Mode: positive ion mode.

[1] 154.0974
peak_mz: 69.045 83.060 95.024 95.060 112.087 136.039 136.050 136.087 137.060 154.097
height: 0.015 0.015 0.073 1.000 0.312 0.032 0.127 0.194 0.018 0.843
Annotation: [M+H]+ of C7H11N3O, probably N-Acetylhistamine, CC(=O)NCCc1c[nH]cn1. (p = 0.87). CE 30.
Annotated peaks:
95.024 C4H3N2O+ loss of C3H9N
95.060 C5H7N2+ from *CCc1c[nH]cn1
112.087 C5H10N3+ loss of C2H2O
136.087 C7H10N3+ loss of H2O
154.097 precursor
Structure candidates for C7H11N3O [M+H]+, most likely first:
N-Acetylhistamine, CC(=O)NCCc1c[nH]cn1 (87%)
none of these (13%)

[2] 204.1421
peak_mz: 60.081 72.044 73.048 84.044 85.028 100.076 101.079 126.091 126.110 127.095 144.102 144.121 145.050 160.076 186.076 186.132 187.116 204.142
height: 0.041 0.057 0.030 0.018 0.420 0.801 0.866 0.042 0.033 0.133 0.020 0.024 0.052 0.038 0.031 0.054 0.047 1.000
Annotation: The ion is C9H19N2O3+. Class: Carboxylic acids and derivatives. The selected precursor is its M+1 isotope peak. (p = 0.98). CE 30.

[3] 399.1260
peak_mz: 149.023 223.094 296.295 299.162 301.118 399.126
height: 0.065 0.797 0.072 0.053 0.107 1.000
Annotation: Ion C16H24NaO10+, likely [M+Na]+ of C16H24O10; structure open. (p = 0.72). CE 30.
Annotated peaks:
149.023 C8H5O3+
223.094 C10H16NaO4+ loss of C6H8O6
399.126 precursor

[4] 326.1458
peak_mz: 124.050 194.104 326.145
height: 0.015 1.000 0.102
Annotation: Ion C13H20N5O5+, likely [M+H]+ of C13H19N5O5; structure open. Class: Purine nucleosides. (p = 0.83). CE 30.
Annotated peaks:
194.104 C8H12N5O+ loss of C5H8O4
326.145 precursor
Structure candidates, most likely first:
OCCCNc1ncnc2c1ncn2C1OC(CO)C(O)C1O as [M+H]+ (8%)
CN(C)c1nc2c(c(=O)[nH]1)n(C)c[n+]2C1OC(CO)C(O)C1O as [M]+ (5%)
none of these (87%)

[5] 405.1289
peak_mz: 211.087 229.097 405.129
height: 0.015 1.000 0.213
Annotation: Ion C19H21N2O8+, likely [M+H]+ of C19H20N2O8; structure open. (p = 0.73). CE 30.
Annotated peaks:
229.097 C13H13N2O2+ loss of C6H8O6
405.129 precursor

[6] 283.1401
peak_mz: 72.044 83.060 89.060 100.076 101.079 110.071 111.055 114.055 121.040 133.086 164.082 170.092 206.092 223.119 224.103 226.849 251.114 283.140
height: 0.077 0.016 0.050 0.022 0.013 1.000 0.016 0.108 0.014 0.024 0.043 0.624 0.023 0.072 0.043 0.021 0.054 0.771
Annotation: [M+H]+ of C12H18N4O4; a weak lead is CCC(=O)NCCC(=O)NC(Cc1cnc[nH]1)C(=O)O or something close to it. Class: Peptidomimetics. (p = 0.50). CE 30.
Annotated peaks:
72.044 C3H6NO+
89.060 C4H9O2+ loss of C8H10N4O2
110.071 C5H8N3+ loss of C7H11NO4
114.055 C5H8NO2+ loss of C7H11N3O2
164.082 C8H10N3O+ loss of C4H9NO3
170.092 C7H12N3O2+ loss of C5H7NO2
223.119 C10H15N4O2+ loss of C2H4O2
224.103 C10H14N3O3+ loss of C2H5NO
251.114 C11H15N4O3+ loss of CH4O
283.140 precursor

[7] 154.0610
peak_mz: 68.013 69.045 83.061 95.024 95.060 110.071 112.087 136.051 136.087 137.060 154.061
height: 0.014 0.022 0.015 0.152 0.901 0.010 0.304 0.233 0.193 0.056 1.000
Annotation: [M+H]+ of C6H7N3O2; best candidate, uncertain: 4-amino-2-methylpyrimidine-5-carboxylic acid, Cc1ncc(C(=O)O)c(N)n1. (p = 0.61). CE 30.
Annotated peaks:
95.024 C4H3N2O+ loss of C2H5NO
95.060 C5H7N2+ loss of CHNO2
136.051 C6H6N3O+ loss of H2O
154.061 precursor
Structure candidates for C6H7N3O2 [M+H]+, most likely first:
4-amino-2-methylpyrimidine-5-carboxylic acid, Cc1ncc(C(=O)O)c(N)n1 (61%)
none of these (39%)

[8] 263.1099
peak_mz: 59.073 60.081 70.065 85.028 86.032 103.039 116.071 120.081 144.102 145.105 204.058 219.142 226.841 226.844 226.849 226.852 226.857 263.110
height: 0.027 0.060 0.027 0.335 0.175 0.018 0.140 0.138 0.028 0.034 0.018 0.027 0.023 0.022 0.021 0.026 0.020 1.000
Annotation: Small ions: 144.102 C7H14NO2+, 116.071 C5H10NO2+, 85.028 C4H5O2+, 70.065 C4H8N+, 60.081 C3H10N+. Commonly read as 85.028 (the acylcarnitine marker), though other structures fit. CE 30.

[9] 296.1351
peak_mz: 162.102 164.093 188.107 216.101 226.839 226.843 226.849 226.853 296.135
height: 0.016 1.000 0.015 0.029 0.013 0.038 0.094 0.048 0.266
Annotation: [M+H]+ of C12H17N5O4; a weak lead is n6-ethyladenosine, CCNc1ncnc2c1ncn2C1OC(CO)C(O)C1O or something close to it. (p = 0.58). CE 30.
Annotated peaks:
164.093 C7H10N5+ loss of C5H8O4
296.135 precursor
Structure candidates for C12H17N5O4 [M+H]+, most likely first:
N6,N6-Dimethyladenosine, CN(C)c1ncnc2c1ncn2C1OC(CO)C(O)C1O (30%)
n6-ethyladenosine, CCNc1ncnc2c1ncn2C1OC(CO)C(O)C1O (5%)
none of these (65%)

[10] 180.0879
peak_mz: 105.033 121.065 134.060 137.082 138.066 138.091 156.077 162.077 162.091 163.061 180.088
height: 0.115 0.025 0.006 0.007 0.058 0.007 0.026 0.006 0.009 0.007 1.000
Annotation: Ion C7H10N5O+, likely [M+H]+ of C7H9N5O; structure open. CE 30.

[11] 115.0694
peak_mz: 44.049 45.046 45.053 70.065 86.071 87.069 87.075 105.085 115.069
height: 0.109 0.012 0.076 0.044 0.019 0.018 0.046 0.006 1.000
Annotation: The ion is C4H8N3O+. The selected precursor is its M+1 isotope peak. CE 30.

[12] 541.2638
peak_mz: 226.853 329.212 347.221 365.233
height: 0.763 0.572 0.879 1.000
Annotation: Ion C27H41O11+, likely [M+H]+ of C27H40O11; structure open. (p = 0.71). CE 30.
Annotated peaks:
329.212 C21H29O3+
347.221 C21H31O4+ loss of C6H10O7
365.233 C21H33O5+ loss of C6H8O6
Structure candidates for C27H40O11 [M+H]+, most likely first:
CC12CCC(OC3OC(C(=O)O)C(O)C(O)C3O)CC1CCC1C2C(=O)CC2(C)C1CCC2(O)C(=O)CO (14%)
none of these (86%)

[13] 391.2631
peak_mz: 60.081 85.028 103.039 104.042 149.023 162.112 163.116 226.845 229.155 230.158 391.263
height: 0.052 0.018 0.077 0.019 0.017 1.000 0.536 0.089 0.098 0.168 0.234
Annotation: Small ions: 162.112 C7H16NO3+, 103.039 C4H7O3+, 60.081 C3H10N+. CE 30.

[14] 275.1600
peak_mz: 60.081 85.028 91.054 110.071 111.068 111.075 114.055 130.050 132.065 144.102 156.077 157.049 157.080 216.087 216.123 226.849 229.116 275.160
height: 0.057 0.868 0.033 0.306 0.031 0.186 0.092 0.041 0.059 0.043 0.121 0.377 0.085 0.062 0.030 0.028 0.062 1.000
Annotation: Ion C12H23N2O5+, likely [M+H]+ of C12H22N2O5; structure open. (p = 0.85). CE 30.
Annotated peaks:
60.081 C3H10N+
85.028 C4H5O2+ loss of C8H18N2O3
114.055 C5H8NO2+ loss of C7H15NO3
130.050 C5H8NO3+ loss of C7H15NO2
132.065 C5H10NO3+ loss of C7H13NO2
144.102 C7H14NO2+ loss of C5H9NO3
157.049 C7H9O4+ loss of C5H14N2O
216.087 C9H14NO5+ loss of C3H9N
275.160 precursor
Structure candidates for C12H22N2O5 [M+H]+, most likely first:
CC(=O)NCCC(=O)OC(CC(=O)[O-])C[N+](C)(C)C (in silico) (20%)
none of these (80%)

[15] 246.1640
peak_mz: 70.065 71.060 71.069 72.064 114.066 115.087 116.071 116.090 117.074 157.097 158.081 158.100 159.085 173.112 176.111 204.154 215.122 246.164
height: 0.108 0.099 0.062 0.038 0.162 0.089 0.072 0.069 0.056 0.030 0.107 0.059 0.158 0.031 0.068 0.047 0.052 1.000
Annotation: Ion C10H21N4O3+, likely [M+H]+ of C10H20N4O3; structure open. Class: Carboxylic acids and derivatives. The selected precursor is its M+1 isotope peak. (p = 0.92). CE 30.

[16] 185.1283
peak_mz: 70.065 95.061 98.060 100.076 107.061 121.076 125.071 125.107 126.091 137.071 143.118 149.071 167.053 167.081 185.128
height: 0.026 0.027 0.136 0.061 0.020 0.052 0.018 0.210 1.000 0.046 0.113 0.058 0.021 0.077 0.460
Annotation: [M+H]+ of C9H16N2O2, probably N-[3-(2-oxopyrrolidin-1-yl)propyl]acetamide, CC(=O)NCCCN1CCCC1=O. Class: Pyrrolidines. (p = 0.76). CE 30.
Annotated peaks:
98.060 C5H8NO+ loss of C4H9NO
100.076 C5H10NO+ loss of C4H7NO
121.076 C7H9N2+ loss of C2H8O2
125.107 C7H13N2+ loss of C2H4O2
126.091 C7H12NO+ from *CCCN1CCCC1=O
137.071 C7H9N2O+ loss of C2H8O
143.118 C7H15N2O+ loss of C2H2O
185.128 precursor
Structure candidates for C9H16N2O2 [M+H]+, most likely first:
N-[3-(2-oxopyrrolidin-1-yl)propyl]acetamide, CC(=O)NCCCN1CCCC1=O (76%)
none of these (24%)

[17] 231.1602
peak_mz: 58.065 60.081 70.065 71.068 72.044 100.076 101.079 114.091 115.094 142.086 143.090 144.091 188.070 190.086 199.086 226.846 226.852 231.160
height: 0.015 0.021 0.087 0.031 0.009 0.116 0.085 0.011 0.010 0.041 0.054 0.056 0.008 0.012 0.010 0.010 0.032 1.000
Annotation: Small ions: 70.065 C4H8N+, 58.065 C3H8N+. Commonly read as 70.065 (proline immonium), though other structures fit. CE 30.

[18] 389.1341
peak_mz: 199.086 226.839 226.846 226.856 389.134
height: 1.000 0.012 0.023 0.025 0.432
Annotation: Ion C19H21N2O7+, likely [M+H]+ of C19H20N2O7; structure open. (p = 0.83). CE 30.
Annotated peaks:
199.086 C12H11N2O+ loss of C7H10O6
389.134 precursor

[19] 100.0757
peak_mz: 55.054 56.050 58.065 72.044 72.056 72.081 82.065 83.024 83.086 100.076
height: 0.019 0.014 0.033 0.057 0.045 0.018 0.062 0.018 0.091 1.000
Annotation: The ion is C5H10NO+. Possibly formed in the source. (p = 1.00). CE 30.
Annotated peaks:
55.054 C4H7+ loss of CH3NO
56.050 C3H6N+ loss of C2H4O
58.065 C3H8N+ loss of C2H2O
72.044 C3H6NO+ loss of C2H4
72.081 C4H10N+ loss of CO
82.065 C5H8N+ loss of H2O
100.076 precursor

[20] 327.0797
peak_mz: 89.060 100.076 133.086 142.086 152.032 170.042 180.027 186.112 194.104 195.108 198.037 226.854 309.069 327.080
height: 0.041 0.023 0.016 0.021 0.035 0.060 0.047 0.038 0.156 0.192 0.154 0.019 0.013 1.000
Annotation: Tentative composition C11H16N2NaO8+. (p = 0.51). CE 30.
Annotated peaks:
89.060 C4H9O2+
100.076 C5H10NO+
133.086 C6H13O3+ loss of C5H3N2NaO5
142.086 C7H12NO2+ loss of C4H4NNaO6
152.032 C5H7NNaO3+ loss of C6H9NO5
170.042 C5H9NNaO4+ loss of C6H7NO4
180.027 C6H7NNaO4+ loss of C5H9NO4
186.112 C9H16NO3+ loss of C2NNaO5
198.037 C6H9NNaO5+ loss of C5H7NO3
309.069 C11H14N2NaO7+ loss of H2O
327.080 precursor

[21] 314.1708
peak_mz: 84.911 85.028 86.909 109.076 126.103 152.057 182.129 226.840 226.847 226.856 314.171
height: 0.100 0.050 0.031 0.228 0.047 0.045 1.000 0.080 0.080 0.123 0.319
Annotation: Ion C14H24N3O5+, likely [M+H]+ of C14H23N3O5; structure open. A better scan would help confirm this. (p = 0.90). CE 30.
Annotated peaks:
85.028 C4H5O2+
109.076 C6H9N2+
126.103 C6H12N3+ loss of C8H12O5
182.129 C9H16N3O+ loss of C5H8O4
314.171 precursor

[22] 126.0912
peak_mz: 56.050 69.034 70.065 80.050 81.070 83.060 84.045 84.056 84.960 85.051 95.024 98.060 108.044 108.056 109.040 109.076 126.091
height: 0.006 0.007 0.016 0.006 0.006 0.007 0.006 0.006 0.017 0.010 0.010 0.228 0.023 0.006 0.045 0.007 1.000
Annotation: Tentative composition C7H12NO+. Possibly formed in the source. (p = 0.90). CE 30.
Annotated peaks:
70.065 C4H8N+ loss of C3H4O
98.060 C5H8NO+ loss of C2H4
126.091 precursor

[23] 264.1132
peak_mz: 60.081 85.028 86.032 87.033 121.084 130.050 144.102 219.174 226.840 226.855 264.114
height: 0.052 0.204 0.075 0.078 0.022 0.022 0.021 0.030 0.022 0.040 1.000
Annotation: Small ions: 60.081 C3H10N+. CE 30.

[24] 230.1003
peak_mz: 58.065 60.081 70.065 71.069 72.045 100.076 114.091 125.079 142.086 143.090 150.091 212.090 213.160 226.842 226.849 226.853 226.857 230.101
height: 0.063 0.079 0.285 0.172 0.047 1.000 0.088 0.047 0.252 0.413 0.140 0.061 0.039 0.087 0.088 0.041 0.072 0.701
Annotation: Small ions: 150.091 C9H12NO+, 142.086 C7H12NO2+, 114.091 C6H12NO+, 100.076 C5H10NO+, 70.065 C4H8N+, 60.081 C3H10N+, 58.065 C3H8N+. Commonly read as 70.065 (proline immonium), though other structures fit. CE 30.

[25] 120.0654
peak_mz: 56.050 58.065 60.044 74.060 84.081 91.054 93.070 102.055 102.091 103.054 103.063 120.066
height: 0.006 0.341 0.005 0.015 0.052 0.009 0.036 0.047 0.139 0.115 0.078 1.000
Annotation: Ion C4H10NO3+, likely [M+H]+ of C4H9NO3; structure open. (p = 0.84). CE 30.
Annotated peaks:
58.065 C3H8N+ loss of CH2O3
74.060 C3H8NO+ loss of CH2O2
102.055 C4H8NO2+ loss of H2O
120.066 precursor
Structure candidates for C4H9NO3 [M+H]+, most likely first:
2-hydroxy-N,N-dimethyl-2-oxoethanamine oxide, C[N+](C)([O-])CC(=O)O (in silico) (11%)
none of these (89%)
